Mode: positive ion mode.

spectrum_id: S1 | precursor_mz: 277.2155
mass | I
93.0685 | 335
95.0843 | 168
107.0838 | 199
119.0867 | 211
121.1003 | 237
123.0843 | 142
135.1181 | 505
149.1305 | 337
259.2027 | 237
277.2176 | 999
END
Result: Composition C18H29O2+; not identified further. This scan alone may not settle the call. Eluted at 350 s.

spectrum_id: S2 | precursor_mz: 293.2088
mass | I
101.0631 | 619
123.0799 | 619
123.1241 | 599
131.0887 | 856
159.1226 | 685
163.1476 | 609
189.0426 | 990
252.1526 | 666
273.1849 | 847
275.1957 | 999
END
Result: Composition C16H30NaO3+; not identified further. Another ion of the same compound would help confirm this. Much of the strong signal is not assigned to this ion. Eluted at 367 s.

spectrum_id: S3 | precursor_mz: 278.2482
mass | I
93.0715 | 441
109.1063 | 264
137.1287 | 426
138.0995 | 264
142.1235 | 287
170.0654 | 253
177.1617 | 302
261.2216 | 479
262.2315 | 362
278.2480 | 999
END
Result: Best ion formula, uncertain: C18H32NO+. Much of the strong signal is not assigned to this ion. Eluted at 340 s.

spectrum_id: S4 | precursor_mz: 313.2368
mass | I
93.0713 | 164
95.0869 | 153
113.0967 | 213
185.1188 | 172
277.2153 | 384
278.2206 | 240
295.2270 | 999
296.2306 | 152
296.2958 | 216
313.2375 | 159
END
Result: Best ion formula, uncertain: C18H33O4+. Eluted at 346 s.

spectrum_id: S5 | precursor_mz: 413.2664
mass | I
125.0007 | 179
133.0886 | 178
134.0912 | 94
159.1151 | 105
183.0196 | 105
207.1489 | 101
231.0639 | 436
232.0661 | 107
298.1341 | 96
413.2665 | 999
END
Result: Best ion formula, uncertain: C24H38NaO4+. Eluted at 349 s.

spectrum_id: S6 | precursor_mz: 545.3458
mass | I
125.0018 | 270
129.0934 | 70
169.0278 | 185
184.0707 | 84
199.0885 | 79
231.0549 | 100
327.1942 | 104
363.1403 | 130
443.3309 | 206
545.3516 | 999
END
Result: Formula: undetermined. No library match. Eluted at 361 s.

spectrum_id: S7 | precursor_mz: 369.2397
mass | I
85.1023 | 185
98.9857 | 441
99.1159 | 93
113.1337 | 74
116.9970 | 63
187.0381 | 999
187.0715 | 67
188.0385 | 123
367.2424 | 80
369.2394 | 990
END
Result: Low-mass fragments fit 99.1159 C7H15+. Formula: undetermined. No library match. Eluted at 344 s.

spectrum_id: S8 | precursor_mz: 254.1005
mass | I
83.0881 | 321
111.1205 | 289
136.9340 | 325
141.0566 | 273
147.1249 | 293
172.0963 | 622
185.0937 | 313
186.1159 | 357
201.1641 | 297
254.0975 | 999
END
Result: Low-mass fragments fit 147.1249 C5H15N4O+. Formula: undetermined. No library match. Eluted at 340 s.

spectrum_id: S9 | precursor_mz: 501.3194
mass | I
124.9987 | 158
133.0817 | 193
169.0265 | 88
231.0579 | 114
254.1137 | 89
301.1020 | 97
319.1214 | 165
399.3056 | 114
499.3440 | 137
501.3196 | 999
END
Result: Best ion formula, uncertain: C23H50O9P+. Another ion of the same compound would help confirm this. Eluted at 357 s.

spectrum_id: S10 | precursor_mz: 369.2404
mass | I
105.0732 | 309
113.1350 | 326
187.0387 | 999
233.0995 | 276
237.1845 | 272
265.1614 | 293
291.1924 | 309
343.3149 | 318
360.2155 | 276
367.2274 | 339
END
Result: Neutral losses: C6H6 to 291.1924. Formula: undetermined. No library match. Eluted at 339 s.

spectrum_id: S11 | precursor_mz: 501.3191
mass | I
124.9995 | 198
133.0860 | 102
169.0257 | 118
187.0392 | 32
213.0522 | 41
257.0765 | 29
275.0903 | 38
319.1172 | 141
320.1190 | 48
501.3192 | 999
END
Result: Ion C23H50O9P+, likely [M+H]+ of C23H49O9P; structure open. Another ion of the same compound would help confirm this. Confidence 0.78. Eluted at 362 s.
Annotated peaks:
- m/z 124.9995 C2H6O4P+
- m/z 133.0860 C6H13O3+
- m/z 169.0257 C4H10O5P+
- m/z 213.0522 C6H14O6P+
- m/z 319.1172 C10H24O9P+
- m/z 501.3192 C23H50O9P+ precursor

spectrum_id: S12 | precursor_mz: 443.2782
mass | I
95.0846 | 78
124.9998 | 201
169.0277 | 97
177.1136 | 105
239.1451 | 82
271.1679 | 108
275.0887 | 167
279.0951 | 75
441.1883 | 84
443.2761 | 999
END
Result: Tentatively CCCCCCCCCCCCOCCOCCOCCOCCOP(=O)(O)O or a related isomer (C20H43O8P, [M+H]+). Eluted at 340 s.

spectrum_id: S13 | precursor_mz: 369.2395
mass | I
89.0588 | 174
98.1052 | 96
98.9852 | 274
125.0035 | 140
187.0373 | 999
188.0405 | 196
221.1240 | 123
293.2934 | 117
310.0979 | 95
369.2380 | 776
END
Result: Low-mass fragments fit 89.0588 C4H9O2+. Commonly read as 89.0588 (polyethylene glycol unit), though other structures fit. Formula: undetermined. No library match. Eluted at 343 s.

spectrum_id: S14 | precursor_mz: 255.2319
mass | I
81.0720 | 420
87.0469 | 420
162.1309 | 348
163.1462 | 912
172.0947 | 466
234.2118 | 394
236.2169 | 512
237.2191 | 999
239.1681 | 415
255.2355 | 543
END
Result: Formula: undetermined. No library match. Eluted at 360 s.

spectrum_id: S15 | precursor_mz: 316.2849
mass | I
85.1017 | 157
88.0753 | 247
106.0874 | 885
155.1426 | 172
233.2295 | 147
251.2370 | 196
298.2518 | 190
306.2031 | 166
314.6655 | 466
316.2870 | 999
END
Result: Best ion formula, uncertain: C18H38NO3+. Eluted at 373 s.

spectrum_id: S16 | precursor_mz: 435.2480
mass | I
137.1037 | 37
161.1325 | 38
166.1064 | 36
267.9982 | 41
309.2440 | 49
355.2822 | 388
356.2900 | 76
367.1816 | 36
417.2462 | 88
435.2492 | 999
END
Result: Ion C19H41NaO7P+, likely [M+Na]+ of C19H41O7P; structure open. Likely class: Organic phosphoric acids and derivatives. Another ion of the same compound would help confirm this. Confidence 0.85. Eluted at 355 s.
Annotated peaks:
- m/z 161.1325 C12H17+
- m/z 355.2822 C19H40NaO4+
- m/z 435.2492 C19H41NaO7P+ precursor

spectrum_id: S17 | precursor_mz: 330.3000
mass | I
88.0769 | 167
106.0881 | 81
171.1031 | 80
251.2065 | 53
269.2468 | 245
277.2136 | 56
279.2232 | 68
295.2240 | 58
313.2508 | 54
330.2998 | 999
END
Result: Best ion formula, uncertain: C19H40NO3+. Eluted at 349 s.

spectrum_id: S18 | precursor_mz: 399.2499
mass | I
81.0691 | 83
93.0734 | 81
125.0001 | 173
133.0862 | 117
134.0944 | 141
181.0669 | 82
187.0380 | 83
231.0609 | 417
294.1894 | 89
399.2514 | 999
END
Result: Best ion formula, uncertain: C18H40O7P+. Eluted at 338 s.

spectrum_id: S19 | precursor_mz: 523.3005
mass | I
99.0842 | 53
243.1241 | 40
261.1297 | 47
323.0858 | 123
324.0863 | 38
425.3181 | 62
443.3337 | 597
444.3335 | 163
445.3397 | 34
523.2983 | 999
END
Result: Ion C23H49NaO9P+, likely [M+Na]+ of C23H49O9P; structure open. This scan alone may not settle the call. Confidence 0.78. Eluted at 359 s.
Possible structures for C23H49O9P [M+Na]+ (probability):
- CCCCCCCCCCCCCOCCOCCOCCOCCOCCOP(=O)(O)O 0.23
- CC(C)CCCCCCCCCCOCCOCCOCCOCCOCCOP(=O)(O)O (in silico) 0.04
- other 0.73
Annotated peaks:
- m/z 243.1241 C12H19O5+
- m/z 261.1297 C10H22NaO6+
- m/z 323.0858 C10H21NaO8P+
- m/z 443.3337 C23H48NaO6+
- m/z 523.2983 C23H49NaO9P+ precursor

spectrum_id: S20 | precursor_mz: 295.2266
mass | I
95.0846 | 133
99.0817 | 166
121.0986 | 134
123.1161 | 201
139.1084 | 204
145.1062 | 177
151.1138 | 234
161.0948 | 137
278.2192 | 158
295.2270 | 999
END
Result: Best ion formula, uncertain: C18H31O3+. Eluted at 346 s.

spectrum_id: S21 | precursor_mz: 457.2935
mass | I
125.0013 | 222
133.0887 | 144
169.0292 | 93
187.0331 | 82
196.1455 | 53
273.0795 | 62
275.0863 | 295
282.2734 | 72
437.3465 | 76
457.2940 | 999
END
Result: Formula: undetermined. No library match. Eluted at 354 s.

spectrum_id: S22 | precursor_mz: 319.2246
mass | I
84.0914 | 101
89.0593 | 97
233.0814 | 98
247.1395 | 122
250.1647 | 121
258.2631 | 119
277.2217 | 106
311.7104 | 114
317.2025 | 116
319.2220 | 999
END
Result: Composition C18H32NaO3+; not identified further. Another ion of the same compound would help confirm this. Eluted at 364 s.

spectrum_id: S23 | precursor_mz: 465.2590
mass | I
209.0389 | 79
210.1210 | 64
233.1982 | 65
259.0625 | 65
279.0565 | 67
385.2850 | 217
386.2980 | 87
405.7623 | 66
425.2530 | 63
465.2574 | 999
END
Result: Best ion formula, uncertain: C20H43NaO8P+. Another ion of the same compound would help confirm this. Eluted at 345 s.

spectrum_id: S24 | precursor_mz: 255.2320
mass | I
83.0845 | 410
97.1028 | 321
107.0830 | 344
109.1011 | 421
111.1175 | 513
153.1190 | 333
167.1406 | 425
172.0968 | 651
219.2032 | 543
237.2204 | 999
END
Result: Composition C16H31O2+; not identified further. Much of the strong signal is not assigned to this ion. Eluted at 359 s.

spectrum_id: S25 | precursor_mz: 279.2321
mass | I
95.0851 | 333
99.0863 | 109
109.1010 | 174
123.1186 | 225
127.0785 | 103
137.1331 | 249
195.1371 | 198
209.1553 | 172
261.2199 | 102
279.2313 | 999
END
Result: Composition C18H31O2+; not identified further. Eluted at 362 s.

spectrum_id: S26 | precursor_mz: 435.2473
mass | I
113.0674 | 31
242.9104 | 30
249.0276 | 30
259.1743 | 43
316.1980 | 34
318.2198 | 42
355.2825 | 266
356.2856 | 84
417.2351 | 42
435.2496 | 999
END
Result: Neutral losses: H2O to 417.2351. Formula: undetermined. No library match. Eluted at 356 s.

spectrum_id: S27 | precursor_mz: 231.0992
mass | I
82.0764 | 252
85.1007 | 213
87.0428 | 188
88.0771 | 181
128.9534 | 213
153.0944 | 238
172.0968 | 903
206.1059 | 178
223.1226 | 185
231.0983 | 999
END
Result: Low-mass fragments fit 85.1007 C6H13+. Formula: undetermined. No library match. Eluted at 346 s.

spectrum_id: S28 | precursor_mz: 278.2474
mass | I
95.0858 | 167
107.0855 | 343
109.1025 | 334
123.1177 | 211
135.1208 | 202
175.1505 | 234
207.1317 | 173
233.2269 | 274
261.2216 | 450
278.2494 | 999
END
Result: Ion C18H32NO+, likely [M+H]+ of C18H31NO; structure open. Eluted at 338 s.

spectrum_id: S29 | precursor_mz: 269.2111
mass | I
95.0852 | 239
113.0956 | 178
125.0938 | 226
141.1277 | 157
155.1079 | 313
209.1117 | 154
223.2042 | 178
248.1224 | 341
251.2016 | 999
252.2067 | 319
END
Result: Composition C16H29O3+; not identified further. Eluted at 359 s.

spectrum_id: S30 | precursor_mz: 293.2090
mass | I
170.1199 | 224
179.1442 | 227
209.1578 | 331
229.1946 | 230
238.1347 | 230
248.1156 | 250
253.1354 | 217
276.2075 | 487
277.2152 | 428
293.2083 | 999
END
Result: Composition C16H30NaO3+; not identified further. Another ion of the same compound would help confirm this. Much of the strong signal is not assigned to this ion. Eluted at 364 s.

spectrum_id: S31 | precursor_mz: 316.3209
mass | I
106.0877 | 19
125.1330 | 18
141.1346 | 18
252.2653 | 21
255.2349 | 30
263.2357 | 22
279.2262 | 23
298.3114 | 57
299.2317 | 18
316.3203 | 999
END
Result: Best ion formula, uncertain: C19H42NO2+. Eluted at 341 s.

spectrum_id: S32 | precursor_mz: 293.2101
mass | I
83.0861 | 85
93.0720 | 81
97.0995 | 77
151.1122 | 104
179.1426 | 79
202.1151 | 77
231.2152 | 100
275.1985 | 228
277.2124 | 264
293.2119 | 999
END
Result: Composition C18H29O3+; not identified further. This scan alone may not settle the call. Eluted at 352 s.

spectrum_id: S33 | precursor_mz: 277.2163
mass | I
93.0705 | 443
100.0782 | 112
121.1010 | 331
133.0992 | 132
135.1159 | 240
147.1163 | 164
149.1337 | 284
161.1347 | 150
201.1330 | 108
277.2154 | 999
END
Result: Composition C18H29O2+; not identified further. Eluted at 348 s.

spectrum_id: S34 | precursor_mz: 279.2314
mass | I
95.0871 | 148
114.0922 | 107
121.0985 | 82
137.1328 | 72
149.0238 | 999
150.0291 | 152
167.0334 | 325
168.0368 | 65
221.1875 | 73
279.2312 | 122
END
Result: Composition C18H31O2+; not identified further. This scan alone may not settle the call. Much of the strong signal is not assigned to this ion. Eluted at 355 s.

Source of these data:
Species: Homo sapiens
Mass spectrometer: maXis
Preparation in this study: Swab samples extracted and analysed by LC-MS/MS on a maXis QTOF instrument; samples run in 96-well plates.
Run details: material: skin of right hand
Project: Amazon skin and environmental samples
